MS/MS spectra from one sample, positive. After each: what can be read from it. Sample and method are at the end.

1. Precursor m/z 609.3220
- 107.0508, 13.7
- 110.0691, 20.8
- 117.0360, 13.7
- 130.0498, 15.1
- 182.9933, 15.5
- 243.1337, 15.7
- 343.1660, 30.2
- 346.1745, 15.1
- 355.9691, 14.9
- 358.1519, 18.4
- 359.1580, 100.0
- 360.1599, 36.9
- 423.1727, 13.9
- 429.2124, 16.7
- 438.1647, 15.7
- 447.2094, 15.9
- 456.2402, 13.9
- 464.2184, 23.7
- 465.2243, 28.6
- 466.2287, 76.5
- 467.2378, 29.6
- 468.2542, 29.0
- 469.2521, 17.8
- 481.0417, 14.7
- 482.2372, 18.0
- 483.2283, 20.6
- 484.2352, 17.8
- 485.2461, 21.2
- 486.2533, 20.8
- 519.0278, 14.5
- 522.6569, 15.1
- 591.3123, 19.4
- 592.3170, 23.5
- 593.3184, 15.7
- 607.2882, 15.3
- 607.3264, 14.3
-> Losses from the precursor: H2O to 591.3123. Fragments with one fitting formula: 130.0498 C5H8NO3+. RT 295 s.

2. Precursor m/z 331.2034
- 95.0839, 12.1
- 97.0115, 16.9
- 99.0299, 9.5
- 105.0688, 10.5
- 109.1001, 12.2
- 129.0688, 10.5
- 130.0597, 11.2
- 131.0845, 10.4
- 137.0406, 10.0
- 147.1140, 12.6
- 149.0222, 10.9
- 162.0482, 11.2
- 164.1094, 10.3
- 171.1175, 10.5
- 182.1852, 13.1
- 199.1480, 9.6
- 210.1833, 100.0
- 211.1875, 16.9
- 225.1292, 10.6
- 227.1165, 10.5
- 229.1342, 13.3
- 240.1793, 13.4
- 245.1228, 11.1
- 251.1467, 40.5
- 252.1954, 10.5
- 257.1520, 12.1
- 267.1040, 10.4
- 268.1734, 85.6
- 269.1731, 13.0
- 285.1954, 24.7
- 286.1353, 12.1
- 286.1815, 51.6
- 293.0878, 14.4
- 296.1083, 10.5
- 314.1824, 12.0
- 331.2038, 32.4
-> The ion is C16H31N2O3S+. This scan alone may not settle the call. RT 303 s.

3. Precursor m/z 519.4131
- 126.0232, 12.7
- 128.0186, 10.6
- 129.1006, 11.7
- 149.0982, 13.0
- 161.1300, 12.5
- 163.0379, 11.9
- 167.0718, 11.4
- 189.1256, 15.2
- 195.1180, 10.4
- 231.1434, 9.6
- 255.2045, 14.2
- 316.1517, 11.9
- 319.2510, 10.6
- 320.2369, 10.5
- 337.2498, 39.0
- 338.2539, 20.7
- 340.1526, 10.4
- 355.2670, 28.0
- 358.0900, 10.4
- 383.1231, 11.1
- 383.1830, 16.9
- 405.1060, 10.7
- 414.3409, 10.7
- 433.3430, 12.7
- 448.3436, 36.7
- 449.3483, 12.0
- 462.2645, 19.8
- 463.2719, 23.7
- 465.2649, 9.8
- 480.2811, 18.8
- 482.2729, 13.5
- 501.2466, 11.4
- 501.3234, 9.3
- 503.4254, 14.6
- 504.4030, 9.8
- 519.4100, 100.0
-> Ion formula probably C31H55N2O4+. Another ion of the same compound would help confirm this. RT 306 s.

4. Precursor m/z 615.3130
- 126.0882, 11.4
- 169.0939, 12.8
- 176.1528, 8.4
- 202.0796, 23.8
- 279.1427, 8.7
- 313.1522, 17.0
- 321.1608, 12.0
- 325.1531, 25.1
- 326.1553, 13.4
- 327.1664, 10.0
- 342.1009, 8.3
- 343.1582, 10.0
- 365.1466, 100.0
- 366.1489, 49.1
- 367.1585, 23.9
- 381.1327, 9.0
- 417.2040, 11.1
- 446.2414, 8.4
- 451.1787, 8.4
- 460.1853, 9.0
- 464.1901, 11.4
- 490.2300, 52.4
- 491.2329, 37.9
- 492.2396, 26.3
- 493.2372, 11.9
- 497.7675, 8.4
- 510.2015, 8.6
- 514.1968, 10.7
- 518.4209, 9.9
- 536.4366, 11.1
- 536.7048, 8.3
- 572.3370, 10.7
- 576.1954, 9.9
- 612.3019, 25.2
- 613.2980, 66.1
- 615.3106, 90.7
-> Tentatively Urobilinogen, CCC1=C(C)C(Cc2[nH]c(Cc3[nH]c(CC4NC(=O)C(C)=C4CC)c(C)c3CCC(=O)O)c(CCC(=O)O)c2C)NC1=O (C33H44N4O6, [M+Na]+). Likely class: Tetrapyrroles and derivatives. RT 314 s.
Peak assignments: 615.3106 precursor; 492.2396 C32H32N2O3+•; 491.2329 C32H31N2O3+; 460.1853 C26H26N3O5+; 326.1553 C14H25NNaO6+; 202.0796 C5H13N3NaO4+; 169.0939 C6H14N2NaO2+; 126.0882 C5H13NNaO+
Ranked candidates for C33H44N4O6 [M+Na]+: Urobilinogen, CCC1=C(C)C(Cc2[nH]c(Cc3[nH]c(CC4NC(=O)C(C)=C4CC)c(C)c3CCC(=O)O)c(CCC(=O)O)c2C)NC1=O: 0.56; CCC1=C(C)C(Cc2[nH]c(Cc3[nH]c(CC4NC(=O)C(CC)=C4C)c(C)c3CCC(=O)O)c(CCC(=O)O)c2C)NC1=O: 0.05; none of these: 0.39

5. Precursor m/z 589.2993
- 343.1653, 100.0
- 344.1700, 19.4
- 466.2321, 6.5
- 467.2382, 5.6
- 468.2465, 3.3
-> Tentatively C=CC1=C(C)C(CC2=NC(=Cc3[nH]c(CC4NC(=O)C(C)=C4CC)c(C)c3CCC(=O)O)C(CCC(=O)O)=C2C)NC1=O (C33H40N4O6, [M+H]+). Likely class: Tetrapyrroles and derivatives. RT 315 s.
Peak assignments: 466.2321 C26H32N3O5+; 343.1653 C19H23N2O4+
Ranked candidates for C33H40N4O6 [M+H]+: C=CC1=C(C)C(CC2=NC(=Cc3[nH]c(CC4NC(=O)C(C)=C4CC)c(C)c3CCC(=O)O)C(CCC(=O)O)=C2C)NC1=O: 0.55; none of these: 0.45

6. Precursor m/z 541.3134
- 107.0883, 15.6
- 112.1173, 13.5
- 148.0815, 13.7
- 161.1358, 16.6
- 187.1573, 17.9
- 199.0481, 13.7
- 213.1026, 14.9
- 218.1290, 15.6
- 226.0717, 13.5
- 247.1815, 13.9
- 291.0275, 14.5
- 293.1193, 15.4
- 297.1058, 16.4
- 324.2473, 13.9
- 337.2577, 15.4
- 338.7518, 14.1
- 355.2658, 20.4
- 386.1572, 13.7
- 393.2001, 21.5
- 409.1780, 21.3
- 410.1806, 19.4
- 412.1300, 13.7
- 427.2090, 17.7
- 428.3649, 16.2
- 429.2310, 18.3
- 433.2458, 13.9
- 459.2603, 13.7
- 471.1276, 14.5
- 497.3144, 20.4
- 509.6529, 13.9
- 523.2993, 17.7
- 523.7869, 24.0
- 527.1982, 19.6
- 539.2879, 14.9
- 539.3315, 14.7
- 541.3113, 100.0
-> Ion formula probably C30H46NaO7+. Another ion of the same compound would help confirm this. Much of the strong signal is not assigned to this ion. RT 362 s.

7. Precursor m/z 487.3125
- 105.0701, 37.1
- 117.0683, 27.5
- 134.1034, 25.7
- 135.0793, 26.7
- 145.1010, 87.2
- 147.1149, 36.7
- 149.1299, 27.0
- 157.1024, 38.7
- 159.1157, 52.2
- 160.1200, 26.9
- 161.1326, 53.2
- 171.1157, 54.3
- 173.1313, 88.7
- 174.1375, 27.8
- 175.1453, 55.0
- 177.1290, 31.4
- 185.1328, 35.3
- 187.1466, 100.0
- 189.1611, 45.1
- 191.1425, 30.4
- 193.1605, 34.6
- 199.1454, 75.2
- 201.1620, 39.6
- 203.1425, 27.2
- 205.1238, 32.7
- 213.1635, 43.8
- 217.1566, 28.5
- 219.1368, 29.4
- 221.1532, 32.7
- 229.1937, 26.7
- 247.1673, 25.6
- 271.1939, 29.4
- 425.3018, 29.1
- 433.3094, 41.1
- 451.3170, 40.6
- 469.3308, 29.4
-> Fragments with one fitting formula: 173.1313 C13H17+, 171.1157 C13H15+, 161.1326 C12H17+, 159.1157 C12H15+, 145.1010 C11H13+, 105.0701 C8H9+. RT 365 s.

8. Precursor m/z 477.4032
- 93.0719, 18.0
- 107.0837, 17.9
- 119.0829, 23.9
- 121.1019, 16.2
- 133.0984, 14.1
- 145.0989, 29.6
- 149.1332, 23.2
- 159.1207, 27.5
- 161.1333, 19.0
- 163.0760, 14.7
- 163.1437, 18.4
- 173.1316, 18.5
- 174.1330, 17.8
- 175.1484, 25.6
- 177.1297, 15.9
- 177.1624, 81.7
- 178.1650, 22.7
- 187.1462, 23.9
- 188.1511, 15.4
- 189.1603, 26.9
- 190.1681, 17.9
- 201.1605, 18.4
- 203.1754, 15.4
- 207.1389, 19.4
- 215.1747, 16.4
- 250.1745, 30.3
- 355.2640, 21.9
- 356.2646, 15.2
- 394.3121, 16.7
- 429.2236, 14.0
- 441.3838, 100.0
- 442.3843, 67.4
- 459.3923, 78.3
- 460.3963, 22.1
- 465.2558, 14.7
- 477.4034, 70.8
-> The ion is C29H53N2O3+. This scan alone may not settle the call. RT 389 s.

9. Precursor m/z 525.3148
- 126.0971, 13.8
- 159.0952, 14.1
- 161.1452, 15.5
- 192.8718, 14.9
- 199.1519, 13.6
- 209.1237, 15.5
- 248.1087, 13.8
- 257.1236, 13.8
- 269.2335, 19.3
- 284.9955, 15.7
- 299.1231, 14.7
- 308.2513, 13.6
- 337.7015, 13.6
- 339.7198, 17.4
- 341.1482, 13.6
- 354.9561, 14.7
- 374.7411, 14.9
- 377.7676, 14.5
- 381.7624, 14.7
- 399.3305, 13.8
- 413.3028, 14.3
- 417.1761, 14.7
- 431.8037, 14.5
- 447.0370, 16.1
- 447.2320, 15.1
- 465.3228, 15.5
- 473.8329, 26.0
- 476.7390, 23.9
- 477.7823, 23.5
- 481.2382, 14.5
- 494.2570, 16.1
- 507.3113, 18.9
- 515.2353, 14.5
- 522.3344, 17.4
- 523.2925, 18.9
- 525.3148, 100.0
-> Ion formula probably C30H46NaO6+. Another ion of the same compound would help confirm this. Much of the strong signal is not assigned to this ion. RT 423 s.

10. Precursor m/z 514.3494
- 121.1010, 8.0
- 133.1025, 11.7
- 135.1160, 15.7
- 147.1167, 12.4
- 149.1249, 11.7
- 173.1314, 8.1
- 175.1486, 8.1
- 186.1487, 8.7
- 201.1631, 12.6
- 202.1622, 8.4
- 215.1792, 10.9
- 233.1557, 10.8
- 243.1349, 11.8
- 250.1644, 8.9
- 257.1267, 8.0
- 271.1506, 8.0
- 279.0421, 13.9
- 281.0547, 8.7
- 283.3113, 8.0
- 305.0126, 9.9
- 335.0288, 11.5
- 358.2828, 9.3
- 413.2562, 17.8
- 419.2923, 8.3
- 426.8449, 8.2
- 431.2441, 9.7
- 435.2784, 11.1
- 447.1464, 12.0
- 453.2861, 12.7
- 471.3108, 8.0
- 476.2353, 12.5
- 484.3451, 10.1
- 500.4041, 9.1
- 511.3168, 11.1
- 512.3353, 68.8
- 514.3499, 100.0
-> Fragments with one fitting formula: 173.1314 C13H17+, 147.1167 C11H15+, 135.1160 C10H15+, 121.1010 C9H13+. RT 423 s.

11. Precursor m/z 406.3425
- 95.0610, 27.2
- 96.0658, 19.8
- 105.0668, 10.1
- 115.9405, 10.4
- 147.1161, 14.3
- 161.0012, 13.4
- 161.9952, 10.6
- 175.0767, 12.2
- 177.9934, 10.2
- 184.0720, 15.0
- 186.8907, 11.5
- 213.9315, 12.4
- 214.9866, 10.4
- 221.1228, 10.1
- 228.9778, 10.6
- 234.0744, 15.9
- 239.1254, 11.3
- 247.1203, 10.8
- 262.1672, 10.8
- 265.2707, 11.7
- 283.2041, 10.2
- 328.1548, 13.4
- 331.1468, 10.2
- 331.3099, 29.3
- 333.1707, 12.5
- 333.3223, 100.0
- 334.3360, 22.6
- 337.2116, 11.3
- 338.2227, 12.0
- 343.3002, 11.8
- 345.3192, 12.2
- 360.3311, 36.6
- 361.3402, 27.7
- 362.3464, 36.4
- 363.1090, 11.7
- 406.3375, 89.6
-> Losses from the precursor: C2H5NO2 to 331.3099. Fragments with one fitting formula: 147.1161 C11H15+. RT 496 s.

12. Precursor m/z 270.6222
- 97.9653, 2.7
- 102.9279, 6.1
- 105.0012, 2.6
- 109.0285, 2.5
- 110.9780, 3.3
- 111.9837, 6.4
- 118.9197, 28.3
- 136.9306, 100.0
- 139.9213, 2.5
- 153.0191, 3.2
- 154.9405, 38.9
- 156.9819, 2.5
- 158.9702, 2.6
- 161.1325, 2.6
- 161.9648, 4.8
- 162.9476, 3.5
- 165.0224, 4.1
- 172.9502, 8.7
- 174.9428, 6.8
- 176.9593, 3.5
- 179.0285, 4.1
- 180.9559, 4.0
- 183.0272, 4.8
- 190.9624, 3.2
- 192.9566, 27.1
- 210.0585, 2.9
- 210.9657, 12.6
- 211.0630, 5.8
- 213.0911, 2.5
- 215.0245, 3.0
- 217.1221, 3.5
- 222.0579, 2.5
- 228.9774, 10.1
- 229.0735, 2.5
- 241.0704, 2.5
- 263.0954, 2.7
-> Likely inorganic or metal-containing ion. RT 502 s.

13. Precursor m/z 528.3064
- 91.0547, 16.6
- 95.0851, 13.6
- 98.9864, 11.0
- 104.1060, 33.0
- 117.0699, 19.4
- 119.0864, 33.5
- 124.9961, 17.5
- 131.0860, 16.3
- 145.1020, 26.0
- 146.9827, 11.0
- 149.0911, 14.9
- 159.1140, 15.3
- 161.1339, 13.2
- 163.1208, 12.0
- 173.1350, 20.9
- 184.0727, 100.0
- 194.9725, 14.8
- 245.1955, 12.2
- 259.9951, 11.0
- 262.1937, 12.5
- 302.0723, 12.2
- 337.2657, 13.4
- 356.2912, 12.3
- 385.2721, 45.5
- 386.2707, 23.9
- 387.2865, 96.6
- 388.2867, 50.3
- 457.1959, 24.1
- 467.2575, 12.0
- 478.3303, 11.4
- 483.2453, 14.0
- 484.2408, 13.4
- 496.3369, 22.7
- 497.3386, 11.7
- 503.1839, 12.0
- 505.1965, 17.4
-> Ion formula probably C27H47NO7P+. Likely class: Glycerophospholipids. RT 522 s.
Peak assignments: 387.2865 C25H39O3+; 385.2721 C25H37O3+; 259.9951 C8H7NO7P+; 146.9827 C4H4O4P+; 117.0699 C9H9+; 104.1060 C5H14NO+; 95.0851 C7H11+; 91.0547 C7H7+

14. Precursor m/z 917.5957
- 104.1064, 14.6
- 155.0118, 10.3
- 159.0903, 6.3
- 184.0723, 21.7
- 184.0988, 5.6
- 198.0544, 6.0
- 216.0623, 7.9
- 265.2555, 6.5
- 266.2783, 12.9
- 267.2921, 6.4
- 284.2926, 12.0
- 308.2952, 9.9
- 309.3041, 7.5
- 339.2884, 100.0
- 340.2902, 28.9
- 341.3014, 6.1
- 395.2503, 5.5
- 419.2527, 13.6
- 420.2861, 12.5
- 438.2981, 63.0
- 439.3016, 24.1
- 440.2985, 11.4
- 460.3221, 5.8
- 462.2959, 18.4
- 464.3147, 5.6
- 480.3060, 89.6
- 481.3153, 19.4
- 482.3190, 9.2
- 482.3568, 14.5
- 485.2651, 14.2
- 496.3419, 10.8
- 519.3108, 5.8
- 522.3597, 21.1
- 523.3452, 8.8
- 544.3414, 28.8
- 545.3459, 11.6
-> Fragments with one fitting formula: 159.0903 C10H11N2+, 104.1064 C5H14NO+. RT 533 s.

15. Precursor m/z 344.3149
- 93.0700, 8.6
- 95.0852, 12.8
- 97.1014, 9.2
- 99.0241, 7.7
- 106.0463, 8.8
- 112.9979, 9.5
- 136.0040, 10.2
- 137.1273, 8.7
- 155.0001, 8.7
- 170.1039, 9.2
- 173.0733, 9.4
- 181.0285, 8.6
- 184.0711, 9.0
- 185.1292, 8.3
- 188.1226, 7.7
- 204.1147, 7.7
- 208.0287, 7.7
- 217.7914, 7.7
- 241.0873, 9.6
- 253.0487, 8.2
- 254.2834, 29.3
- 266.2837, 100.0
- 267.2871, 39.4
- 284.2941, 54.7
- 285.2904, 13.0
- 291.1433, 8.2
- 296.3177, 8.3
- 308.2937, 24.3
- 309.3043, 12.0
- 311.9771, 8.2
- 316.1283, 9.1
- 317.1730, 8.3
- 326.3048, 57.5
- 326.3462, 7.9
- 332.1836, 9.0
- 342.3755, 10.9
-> Tentatively the lipid Cer 20:0;O2 (C20H41NO3, [M+H]+). RT 573 s.
Peak assignments: 326.3048 C20H40NO2+ (H2O lost); 308.2937 C20H38NO+ (2 H2O lost); 284.2941 C18H38NO+ (C2H4O2 lost); 266.2837 C18H36N+ (C2H6O3 lost); 254.2834 C17H36N+ (C3H6O3 lost); 97.1014 C7H13+; 95.0852 C7H11+; 93.0700 C7H9+

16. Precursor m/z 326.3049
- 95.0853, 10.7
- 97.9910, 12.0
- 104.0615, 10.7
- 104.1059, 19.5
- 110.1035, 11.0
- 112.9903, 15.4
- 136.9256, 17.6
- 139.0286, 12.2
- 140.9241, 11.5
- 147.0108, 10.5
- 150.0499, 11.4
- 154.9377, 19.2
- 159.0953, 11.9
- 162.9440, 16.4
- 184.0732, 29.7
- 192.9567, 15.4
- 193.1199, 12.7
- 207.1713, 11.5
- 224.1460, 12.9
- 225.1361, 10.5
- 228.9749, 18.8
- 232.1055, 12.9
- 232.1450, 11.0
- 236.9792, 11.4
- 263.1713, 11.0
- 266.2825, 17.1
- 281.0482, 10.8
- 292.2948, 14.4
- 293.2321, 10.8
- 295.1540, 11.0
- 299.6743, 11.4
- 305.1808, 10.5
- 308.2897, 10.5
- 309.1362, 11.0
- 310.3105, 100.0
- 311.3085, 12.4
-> The ion is C20H40NO2+. Much of the strong signal is not assigned to this ion. RT 573 s.

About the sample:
Source: Mus musculus
Instrument: maXis
Preparation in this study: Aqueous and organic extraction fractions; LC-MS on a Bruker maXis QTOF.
Run details: extract: aqueous
Data set: Mouse dataset
MassIVE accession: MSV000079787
